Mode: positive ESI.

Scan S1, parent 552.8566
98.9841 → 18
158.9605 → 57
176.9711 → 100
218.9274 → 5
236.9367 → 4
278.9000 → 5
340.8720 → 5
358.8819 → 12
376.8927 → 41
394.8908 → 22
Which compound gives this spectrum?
Reads as inorganic or metal-containing ion. Confidence 0.80. The spectrum may be mixed. Elutes at 14.0 min. Energy setting: 40.

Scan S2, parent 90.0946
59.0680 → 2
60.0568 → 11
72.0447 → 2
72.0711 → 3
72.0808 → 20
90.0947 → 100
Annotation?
Unassigned. Elutes at 13.6 min. Energy setting: 40.

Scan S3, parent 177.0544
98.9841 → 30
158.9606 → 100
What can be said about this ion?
Likely calcium adduct ion: CaC4H13N2O3+. Confidence 0.64. The spectrum may be mixed. Elutes at 13.7 min. Energy setting: 40.

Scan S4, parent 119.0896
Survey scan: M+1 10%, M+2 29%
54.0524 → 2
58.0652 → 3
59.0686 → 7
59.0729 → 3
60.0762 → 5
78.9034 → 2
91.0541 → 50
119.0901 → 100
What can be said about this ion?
Mass differences fit C2H4O2 to 59.0686. Elutes at 14.0 min. Energy setting: 40.

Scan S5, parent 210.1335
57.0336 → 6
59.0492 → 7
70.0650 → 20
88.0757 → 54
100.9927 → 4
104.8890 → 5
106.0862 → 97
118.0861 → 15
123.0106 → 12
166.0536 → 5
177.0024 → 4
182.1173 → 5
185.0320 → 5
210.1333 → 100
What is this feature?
Likely bis-tris, OCCN(CCO)C(CO)(CO)CO or a close isomer (C8H19NO5, [M+H]+). Confidence 0.80. Elutes at 14.1 min. Energy setting: 40.
Structure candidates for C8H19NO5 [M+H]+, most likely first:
- bis-tris, OCCN(CCO)C(CO)(CO)CO 43%
- not listed 57%
Annotated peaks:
- m/z 57.0336 C3H5O+
- m/z 59.0492 C3H7O+
- m/z 70.0650 C4H8N+
- m/z 88.0757 C4H10NO+
- m/z 106.0862 C4H12NO2+
- m/z 118.0861 C5H12NO2+ (loss of C3H8O3)
- m/z 210.1333 precursor

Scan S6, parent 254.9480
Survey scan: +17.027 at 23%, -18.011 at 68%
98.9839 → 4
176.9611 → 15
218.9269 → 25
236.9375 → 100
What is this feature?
Reads as inorganic or metal-containing ion. Confidence 0.80. Elutes at 14.0 min. Energy setting: 40.

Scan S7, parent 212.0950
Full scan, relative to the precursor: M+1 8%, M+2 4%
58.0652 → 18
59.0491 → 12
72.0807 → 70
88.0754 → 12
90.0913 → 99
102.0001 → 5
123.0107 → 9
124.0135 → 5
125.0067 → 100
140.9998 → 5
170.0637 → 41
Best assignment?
C7H18NO4S+; most likely C7H17NO4S as [M+H]+. No structure assigned. Likely class: Organic sulfonic acids and derivatives. Confidence 0.74. Elutes at 14.3 min. Energy setting: 40.
Structure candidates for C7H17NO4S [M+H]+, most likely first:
- C[N+](C)(CCO)CCCS(=O)(=O)[O-] 34%
- CCN(CCO)CCCS(=O)(=O)O (in silico) 4%
- not listed 62%
Annotated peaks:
- m/z 58.0652 C3H8N+
- m/z 59.0491 C3H7O+
- m/z 72.0807 C4H10N+
- m/z 88.0754 C4H10NO+
- m/z 90.0913 C4H12NO+
- m/z 102.0001 C3H4NOS+
- m/z 123.0107 C3H7O3S+ (loss of C4H11NO)

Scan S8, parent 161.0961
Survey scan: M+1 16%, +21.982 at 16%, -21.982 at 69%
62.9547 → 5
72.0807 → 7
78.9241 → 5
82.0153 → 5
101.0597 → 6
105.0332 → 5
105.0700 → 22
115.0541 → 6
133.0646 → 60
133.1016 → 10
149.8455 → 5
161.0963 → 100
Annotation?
Ion formula C11H13O+; adduct and structure open. Confidence 1.00. Elutes at 13.6 min. Energy setting: 40.
Structure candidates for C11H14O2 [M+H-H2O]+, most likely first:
- Ethyl 3-phenylpropionate, CCOC(=O)CCc1ccccc1 23%
- not listed 77%
Annotated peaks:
- m/z 105.0332 C7H5O+ (loss of C4H8)
- m/z 105.0700 C8H9+ (loss of C3H4O)
- m/z 115.0541 C9H7+ (loss of C2H6O)
- m/z 133.0646 C9H9O+ (loss of C2H4)
- m/z 133.1016 C10H13+ (loss of CO)
- m/z 161.0963 precursor

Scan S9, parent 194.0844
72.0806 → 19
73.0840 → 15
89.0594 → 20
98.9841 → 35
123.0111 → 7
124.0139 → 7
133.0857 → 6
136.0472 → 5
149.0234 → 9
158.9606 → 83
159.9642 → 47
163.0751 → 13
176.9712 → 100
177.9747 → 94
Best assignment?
Ion formula C7H16NO3S+; adduct and structure open. This ion alone may not settle the call. Much of the strong signal is not assigned to this ion. The spectrum may be mixed. Elutes at 14.4 min. Energy setting: 40.

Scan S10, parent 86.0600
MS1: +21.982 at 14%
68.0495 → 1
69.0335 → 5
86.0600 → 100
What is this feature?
[M+H]+ of C4H7NO; a weak lead is 2-Pyrrolidinone, OC1=NCCC1 or something close to it. Confidence 0.67. Elutes at 13.9 min. Energy setting: 40.
Structure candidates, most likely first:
- 2-Pyrrolidinone, OC1=NCCC1 as [M+H]+ 33%
- gamma-Aminobutyric acid, NCCCC(=O)O as [M+H-H2O]+ 5%
- not listed 62%
Annotated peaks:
- m/z 68.0495 C4H6N+ (loss of H2O)
- m/z 69.0335 C4H5O+ (loss of NH3)
- m/z 86.0600 precursor

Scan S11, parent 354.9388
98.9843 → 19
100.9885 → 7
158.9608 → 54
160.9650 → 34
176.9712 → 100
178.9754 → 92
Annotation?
Reads as inorganic or metal-containing ion. Confidence 0.80. Elutes at 13.7 min. Energy setting: 40.

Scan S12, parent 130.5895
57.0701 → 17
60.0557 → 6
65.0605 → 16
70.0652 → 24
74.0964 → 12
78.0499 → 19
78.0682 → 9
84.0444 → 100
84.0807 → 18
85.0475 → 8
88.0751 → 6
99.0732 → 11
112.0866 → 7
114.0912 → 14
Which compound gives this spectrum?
Unknown. The spectrum may be mixed. Elutes at 13.8 min. Energy setting: 40.

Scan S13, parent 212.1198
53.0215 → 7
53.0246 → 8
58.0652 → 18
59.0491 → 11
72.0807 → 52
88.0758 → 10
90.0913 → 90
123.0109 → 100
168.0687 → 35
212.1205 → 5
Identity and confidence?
By mass alone: 72.0807 C4H10N+, 58.0652 C3H8N+. The spectrum may be mixed. Elutes at 13.9 min. Energy setting: 40.

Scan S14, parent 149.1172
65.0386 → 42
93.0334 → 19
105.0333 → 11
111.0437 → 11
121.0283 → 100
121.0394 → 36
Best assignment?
Tentative composition C7H17O3+. The spectrum may be mixed. Elutes at 14.2 min. Energy setting: 40.

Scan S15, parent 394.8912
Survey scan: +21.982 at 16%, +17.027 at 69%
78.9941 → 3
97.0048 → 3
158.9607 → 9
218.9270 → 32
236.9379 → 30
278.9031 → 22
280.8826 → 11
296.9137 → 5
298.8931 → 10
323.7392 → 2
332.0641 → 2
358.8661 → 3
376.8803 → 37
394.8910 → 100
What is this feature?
Reads as inorganic or metal-containing ion. Confidence 0.80. Elutes at 14.3 min. Energy setting: 40.

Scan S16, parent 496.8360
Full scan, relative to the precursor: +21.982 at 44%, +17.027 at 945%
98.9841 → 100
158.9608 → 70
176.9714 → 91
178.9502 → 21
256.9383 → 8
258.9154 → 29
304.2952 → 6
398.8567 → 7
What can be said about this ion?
Reads as inorganic or metal-containing ion. Confidence 0.65. Elutes at 13.9 min. Energy setting: 40.

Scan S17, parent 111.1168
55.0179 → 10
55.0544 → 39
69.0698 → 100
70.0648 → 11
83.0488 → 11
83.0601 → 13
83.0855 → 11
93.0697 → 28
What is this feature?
Mass differences fit C3H6 to 69.0698, C4H8 to 55.0544. By mass alone: 83.0855 C6H11+, 69.0698 C5H9+, 55.0544 C4H7+. The spectrum may be mixed. Elutes at 14.2 min. Energy setting: 40.

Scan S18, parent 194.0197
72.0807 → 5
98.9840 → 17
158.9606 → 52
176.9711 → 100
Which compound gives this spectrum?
Reads as inorganic or metal-containing ion. Confidence 0.80. The spectrum may be mixed. Elutes at 14.1 min. Energy setting: 40.

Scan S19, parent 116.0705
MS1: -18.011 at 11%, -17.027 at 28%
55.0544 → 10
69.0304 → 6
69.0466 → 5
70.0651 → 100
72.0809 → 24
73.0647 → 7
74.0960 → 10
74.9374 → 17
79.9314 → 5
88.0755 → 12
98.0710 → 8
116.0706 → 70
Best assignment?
Likely Proline, O=C(O)C1CCCN1 or a close isomer (C5H9NO2, [M+H]+). Likely class: Carboxylic acids and derivatives. Confidence 0.77. Elutes at 13.9 min. Energy setting: 40.
Structure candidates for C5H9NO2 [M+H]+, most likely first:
- Proline, O=C(O)C1CCCN1 39%
- 2-(prop-1-enylamino)acetic acid, CC=CNCC(=O)O 3%
- not listed 58%
Annotated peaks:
- m/z 55.0544 C4H7+ (loss of CH3NO2)
- m/z 70.0651 C4H8N+ (loss of CH2O2)
- m/z 72.0809 C4H10N+ (loss of CO2)
- m/z 73.0647 C4H9O+ (loss of HNCO)
- m/z 88.0755 C4H10NO+ (loss of CO)
- m/z 116.0706 precursor

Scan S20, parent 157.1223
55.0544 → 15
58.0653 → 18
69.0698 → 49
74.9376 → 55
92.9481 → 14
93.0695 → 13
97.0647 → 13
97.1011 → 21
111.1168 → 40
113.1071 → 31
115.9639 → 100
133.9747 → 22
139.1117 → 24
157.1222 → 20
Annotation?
C9H17O2+; most likely C9H16O2 as [M+H]+. No structure assigned. Much of the strong signal is not assigned to this ion. The spectrum may be mixed. Elutes at 14.3 min. Energy setting: 40.

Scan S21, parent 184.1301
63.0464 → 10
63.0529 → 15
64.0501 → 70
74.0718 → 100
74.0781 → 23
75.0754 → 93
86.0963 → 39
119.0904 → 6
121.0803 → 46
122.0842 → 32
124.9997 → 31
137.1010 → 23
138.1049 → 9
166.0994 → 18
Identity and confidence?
By mass alone: 86.0963 C5H12N+. The spectrum may be mixed. Elutes at 14.0 min. Energy setting: 40.

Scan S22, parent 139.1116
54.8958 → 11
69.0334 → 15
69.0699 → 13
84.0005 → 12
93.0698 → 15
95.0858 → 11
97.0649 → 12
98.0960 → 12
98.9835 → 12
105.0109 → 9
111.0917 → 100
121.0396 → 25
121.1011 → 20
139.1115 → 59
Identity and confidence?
Ion formula C9H15O+; adduct and structure open. The spectrum may be mixed. Elutes at 14.4 min. Energy setting: 40.

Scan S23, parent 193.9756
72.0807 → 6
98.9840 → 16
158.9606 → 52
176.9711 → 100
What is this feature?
Reads as inorganic or metal-containing ion. Confidence 0.80. The spectrum may be mixed. Elutes at 14.3 min. Energy setting: 40.

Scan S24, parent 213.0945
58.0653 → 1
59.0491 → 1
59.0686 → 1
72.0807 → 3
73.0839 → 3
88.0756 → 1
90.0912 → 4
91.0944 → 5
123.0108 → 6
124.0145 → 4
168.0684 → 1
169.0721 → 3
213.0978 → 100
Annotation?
By mass alone: 90.0912 C4H12NO+, 88.0756 C4H10NO+, 59.0491 C3H7O+, 58.0653 C3H8N+. The spectrum may be mixed. Elutes at 14.0 min. Energy setting: 40.

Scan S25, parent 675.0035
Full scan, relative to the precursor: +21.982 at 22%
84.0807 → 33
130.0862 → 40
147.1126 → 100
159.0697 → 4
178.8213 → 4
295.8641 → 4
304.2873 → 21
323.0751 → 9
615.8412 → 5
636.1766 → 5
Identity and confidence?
By mass alone: 147.1126 C6H15N2O2+, 130.0862 C6H12NO2+, 84.0807 C5H10N+. Possible markers: 84.0807 (lysine or pipecolate immonium). Elutes at 13.6 min. Energy setting: 40.

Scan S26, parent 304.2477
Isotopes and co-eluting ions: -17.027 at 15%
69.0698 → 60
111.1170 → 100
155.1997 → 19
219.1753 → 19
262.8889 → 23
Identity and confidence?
[M+NH4]+ of C16H30O4; best candidate, uncertain: 2,2,4-Trimethyl-1,3-pentadienol diisobutyrate, CC(C)C(=O)OCC(C)(C)C(OC(=O)C(C)C)C(C)C. Confidence 0.60. Elutes at 13.7 min. Energy setting: 40.
Structure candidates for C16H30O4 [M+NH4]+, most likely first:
- 2,2,4-Trimethyl-1,3-pentadienol diisobutyrate, CC(C)C(=O)OCC(C)(C)C(OC(=O)C(C)C)C(C)C 60%
- 2,4,4-trimethylpentane-1,3-diyl bis(2-methylpropanoate), CC(C)C(=O)OCC(C)C(OC(=O)C(C)C)C(C)(C)C 4%
- not listed 36%
Annotated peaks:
- m/z 69.0698 C5H9+
- m/z 111.1170 C8H15+

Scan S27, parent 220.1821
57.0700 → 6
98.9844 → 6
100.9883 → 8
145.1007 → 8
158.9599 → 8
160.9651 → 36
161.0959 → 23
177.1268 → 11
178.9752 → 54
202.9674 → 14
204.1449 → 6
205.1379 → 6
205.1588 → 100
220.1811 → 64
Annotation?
By mass alone: 145.1007 C11H13+, 57.0700 C4H9+. Elutes at 13.6 min. Energy setting: 40.

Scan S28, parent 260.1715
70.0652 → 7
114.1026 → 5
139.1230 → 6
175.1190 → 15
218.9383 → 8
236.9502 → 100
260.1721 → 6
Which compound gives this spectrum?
By mass alone: 139.1230 C8H15N2+, 70.0652 C4H8N+. The spectrum may be mixed. Elutes at 13.7 min. Energy setting: 40.

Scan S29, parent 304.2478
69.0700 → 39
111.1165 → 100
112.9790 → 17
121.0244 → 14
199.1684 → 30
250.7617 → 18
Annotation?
Likely 2,2,4-Trimethyl-1,3-pentadienol diisobutyrate, CC(C)C(=O)OCC(C)(C)C(OC(=O)C(C)C)C(C)C or a close isomer (C16H30O4, [M+NH4]+). Confidence 0.79. Elutes at 14.4 min. Energy setting: 40.
Structure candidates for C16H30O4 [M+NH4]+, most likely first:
- 2,2,4-Trimethyl-1,3-pentadienol diisobutyrate, CC(C)C(=O)OCC(C)(C)C(OC(=O)C(C)C)C(C)C 44%
- not listed 56%
Annotated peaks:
- m/z 69.0700 C5H9+
- m/z 111.1165 C8H15+
- m/z 199.1684 C12H23O2+

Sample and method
MS platform: Thermo Q Exactive HF-X Orbitrap
This injection: method: data-dependent MS/MS, positive mode; run type: pooled QC; chromatography: HILIC; SeQuant ZIC- pHILIC (150 x 2.1mm,5um); material: Brain
Dataset: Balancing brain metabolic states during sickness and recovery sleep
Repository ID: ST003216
